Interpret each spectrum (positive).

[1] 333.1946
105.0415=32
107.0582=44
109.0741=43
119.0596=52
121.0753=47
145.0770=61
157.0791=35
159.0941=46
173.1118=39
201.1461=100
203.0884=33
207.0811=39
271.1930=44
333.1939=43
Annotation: No formula scored well. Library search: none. Elutes at 268 s.

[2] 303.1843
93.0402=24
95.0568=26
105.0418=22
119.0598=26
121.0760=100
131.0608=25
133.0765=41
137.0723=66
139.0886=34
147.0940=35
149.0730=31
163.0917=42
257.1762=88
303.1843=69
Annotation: Small ions: 131.0608 C8H7N2+, 121.0760 C7H9N2+. No formula scored well. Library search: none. Elutes at 273 s.

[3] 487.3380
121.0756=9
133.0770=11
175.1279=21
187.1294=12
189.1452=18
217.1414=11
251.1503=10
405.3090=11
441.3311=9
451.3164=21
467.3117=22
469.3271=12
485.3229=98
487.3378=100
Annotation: Mass differences fit H2O to 469.3271, 2 H2O to 451.3164. Small ions: 121.0756 C7H9N2+. Candidate ion formulas, none certain: C25H47N2O7+ (score 0.43, explains 51%). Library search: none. Elutes at 278 s.

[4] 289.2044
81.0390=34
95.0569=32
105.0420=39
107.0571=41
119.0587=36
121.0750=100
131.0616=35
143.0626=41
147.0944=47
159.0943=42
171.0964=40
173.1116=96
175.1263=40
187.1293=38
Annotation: No formula scored well. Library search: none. Elutes at 279 s.

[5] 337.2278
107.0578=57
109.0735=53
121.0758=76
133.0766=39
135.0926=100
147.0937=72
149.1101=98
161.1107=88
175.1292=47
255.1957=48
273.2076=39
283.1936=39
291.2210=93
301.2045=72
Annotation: Mass differences fit CH2O2 to 291.2210. Small ions: 121.0758 C7H9N2+. No formula scored well. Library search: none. Elutes at 281 s.

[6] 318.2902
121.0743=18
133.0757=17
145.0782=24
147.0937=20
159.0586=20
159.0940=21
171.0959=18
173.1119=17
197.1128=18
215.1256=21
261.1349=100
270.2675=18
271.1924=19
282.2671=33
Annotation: No formula scored well. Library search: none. Elutes at 282 s.

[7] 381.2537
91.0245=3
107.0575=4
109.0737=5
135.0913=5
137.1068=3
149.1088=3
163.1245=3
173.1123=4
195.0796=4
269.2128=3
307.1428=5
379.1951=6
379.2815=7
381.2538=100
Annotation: Small ions: 137.1068 C8H13N2+, 135.0913 C8H11N2+. No formula scored well. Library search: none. Elutes at 283 s.

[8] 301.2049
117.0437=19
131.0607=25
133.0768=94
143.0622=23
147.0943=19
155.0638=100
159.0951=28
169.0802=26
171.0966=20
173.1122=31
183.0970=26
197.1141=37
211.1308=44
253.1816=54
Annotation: No formula scored well. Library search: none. Elutes at 287 s.

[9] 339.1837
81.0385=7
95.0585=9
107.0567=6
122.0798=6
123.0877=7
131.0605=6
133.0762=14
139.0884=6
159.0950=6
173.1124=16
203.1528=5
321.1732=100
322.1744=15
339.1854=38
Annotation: Mass differences fit H2O to 321.1732. Small ions: 131.0605 C8H7N2+. Candidate ion formulas, none certain: C17H28N2O3P+ (score 0.13, explains 38%); C18H28ClN2O2+ (score 0.12, explains 31%). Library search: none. Elutes at 287 s.

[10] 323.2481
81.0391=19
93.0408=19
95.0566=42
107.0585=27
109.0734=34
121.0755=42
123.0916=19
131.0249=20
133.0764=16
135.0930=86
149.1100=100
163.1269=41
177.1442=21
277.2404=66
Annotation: Small ions: 123.0916 C7H11N2+. No formula scored well. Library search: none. Elutes at 290 s.

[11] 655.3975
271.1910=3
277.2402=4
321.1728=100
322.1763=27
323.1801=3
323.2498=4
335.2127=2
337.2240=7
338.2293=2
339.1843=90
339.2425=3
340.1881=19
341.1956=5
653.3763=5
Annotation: Tentative composition C40H56NaO6+. Elutes at 290 s.

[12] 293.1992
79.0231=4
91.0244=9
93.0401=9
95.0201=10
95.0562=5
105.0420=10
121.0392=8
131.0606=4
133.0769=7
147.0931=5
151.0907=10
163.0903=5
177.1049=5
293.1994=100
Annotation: Small ions: 131.0606 C8H7N2+. No formula scored well. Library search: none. Elutes at 293 s.

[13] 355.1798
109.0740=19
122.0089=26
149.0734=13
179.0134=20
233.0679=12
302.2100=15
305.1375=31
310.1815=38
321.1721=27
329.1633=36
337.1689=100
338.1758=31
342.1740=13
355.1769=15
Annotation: Mass differences fit H2O to 337.1689. No formula scored well. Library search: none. Elutes at 300 s.

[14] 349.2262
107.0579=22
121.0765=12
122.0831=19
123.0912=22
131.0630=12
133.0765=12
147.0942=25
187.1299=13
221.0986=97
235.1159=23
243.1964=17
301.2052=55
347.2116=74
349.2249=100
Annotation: Small ions: 123.0912 C7H11N2+, 121.0765 C7H9N2+. No formula scored well. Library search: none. Elutes at 300 s.

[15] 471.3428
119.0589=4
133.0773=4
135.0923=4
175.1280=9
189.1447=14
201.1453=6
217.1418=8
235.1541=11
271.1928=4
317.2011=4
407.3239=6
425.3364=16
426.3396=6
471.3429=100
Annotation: Mass differences fit CH2O2 to 425.3364. No formula scored well. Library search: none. Elutes at 306 s.

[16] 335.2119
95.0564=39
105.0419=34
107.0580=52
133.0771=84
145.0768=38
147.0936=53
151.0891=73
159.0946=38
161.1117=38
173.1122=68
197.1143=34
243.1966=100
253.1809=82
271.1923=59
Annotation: No formula scored well. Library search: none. Elutes at 308 s.

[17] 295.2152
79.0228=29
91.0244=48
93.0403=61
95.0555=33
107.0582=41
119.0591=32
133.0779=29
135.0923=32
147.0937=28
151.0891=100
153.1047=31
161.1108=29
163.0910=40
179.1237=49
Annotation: No formula scored well. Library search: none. Elutes at 310 s.

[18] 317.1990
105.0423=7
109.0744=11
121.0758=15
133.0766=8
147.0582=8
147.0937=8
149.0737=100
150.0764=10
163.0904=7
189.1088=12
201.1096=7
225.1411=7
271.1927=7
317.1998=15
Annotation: Small ions: 121.0758 C7H9N2+. No formula scored well. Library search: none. Elutes at 312 s.

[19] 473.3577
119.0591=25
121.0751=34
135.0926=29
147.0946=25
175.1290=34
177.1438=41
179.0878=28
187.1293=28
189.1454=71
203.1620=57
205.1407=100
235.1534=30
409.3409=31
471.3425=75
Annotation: Mass differences fit CH2O2 + H2O to 409.3409. No formula scored well. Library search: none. Elutes at 315 s.

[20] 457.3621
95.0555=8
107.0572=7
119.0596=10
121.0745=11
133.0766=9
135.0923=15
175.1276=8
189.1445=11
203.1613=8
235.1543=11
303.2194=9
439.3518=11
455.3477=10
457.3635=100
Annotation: Mass differences fit H2O to 439.3518. No formula scored well. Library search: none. Elutes at 316 s.

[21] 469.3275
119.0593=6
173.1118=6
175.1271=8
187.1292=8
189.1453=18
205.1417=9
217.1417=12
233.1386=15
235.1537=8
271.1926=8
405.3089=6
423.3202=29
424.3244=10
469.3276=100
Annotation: Mass differences fit CH2O2 to 423.3202. No formula scored well. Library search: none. Elutes at 320 s.

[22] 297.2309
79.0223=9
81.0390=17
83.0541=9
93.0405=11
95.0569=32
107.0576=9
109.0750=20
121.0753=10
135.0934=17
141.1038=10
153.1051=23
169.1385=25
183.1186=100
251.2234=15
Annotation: No formula scored well. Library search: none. Elutes at 323 s.

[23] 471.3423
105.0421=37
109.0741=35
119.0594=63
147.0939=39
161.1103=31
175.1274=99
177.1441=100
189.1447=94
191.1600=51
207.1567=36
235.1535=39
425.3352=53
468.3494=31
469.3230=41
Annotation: Mass differences fit CH2O2 to 425.3352. No formula scored well. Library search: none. Elutes at 333 s.

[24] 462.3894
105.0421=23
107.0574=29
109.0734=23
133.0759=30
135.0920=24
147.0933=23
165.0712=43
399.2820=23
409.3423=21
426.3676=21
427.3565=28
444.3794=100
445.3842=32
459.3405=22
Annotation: Mass differences fit 2 H2O to 426.3676. Small ions: 135.0920 C8H11N2+. No formula scored well. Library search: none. Elutes at 333 s.

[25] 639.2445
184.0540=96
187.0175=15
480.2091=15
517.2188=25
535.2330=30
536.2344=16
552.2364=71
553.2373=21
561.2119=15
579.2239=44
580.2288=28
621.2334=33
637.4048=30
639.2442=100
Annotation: Likely formula C35H34N4O8 ([M+H]+, ion C35H35N4O8+). Elutes at 333 s.

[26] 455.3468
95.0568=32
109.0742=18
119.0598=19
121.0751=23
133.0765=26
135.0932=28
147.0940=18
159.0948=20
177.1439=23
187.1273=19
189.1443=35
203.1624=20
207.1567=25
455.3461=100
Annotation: No formula scored well. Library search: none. Elutes at 337 s.

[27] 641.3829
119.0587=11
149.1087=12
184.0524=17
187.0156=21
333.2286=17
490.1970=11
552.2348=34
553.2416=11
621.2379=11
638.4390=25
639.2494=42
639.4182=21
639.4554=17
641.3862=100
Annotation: No formula scored well. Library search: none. Elutes at 337 s.

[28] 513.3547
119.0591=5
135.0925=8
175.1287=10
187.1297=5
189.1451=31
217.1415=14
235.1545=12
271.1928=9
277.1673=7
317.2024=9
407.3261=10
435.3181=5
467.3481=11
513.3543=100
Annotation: Mass differences fit CH2O2 to 467.3481. No formula scored well. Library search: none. Elutes at 340 s.

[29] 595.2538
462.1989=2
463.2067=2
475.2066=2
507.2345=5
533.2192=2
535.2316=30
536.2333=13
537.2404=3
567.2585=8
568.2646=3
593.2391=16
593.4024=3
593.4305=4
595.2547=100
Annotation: Tentative composition C31H40NaO10+. This scan alone may not settle the call. Elutes at 343 s.

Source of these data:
Source: Trachymyrmex septentrionalis and its fungal garden
Mass spectrometer: impact HD
Study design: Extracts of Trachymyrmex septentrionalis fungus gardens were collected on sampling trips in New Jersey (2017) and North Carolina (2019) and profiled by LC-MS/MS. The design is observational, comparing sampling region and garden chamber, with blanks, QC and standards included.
Extract: dichloromethane:methanol 2:1
Material: fungus garden
Latitude and longitude as deposited: 39.92 N, 74.52 W
Data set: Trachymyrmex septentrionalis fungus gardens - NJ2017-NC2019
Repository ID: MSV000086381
